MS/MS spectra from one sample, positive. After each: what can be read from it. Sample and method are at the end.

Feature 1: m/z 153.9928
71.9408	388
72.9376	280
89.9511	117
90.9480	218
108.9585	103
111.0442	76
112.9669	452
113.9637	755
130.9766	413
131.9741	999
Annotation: Unassigned. tR 33 s.

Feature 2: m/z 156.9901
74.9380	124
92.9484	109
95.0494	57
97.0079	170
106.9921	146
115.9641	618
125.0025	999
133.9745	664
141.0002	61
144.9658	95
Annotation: Not annotated. tR 34 s.

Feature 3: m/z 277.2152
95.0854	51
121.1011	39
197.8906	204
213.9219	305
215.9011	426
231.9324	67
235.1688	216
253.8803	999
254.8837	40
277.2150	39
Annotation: Mass differences fit C3H6 to 235.1688. By mass alone: 95.0854 C7H11+. tR 34 s.

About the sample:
Sample origin: Mus musculus
Study design: Study of the effect of hyperoside (hyperin) on lipid metabolism in high-fat diet fed mice, using a multi-omics strategy including metabolomics, transcriptomics and gut flora analysis.
Run details: treatment: high-fat diet
Study: The effect of Hyperoside in High-fat Fed mus on Metabolism
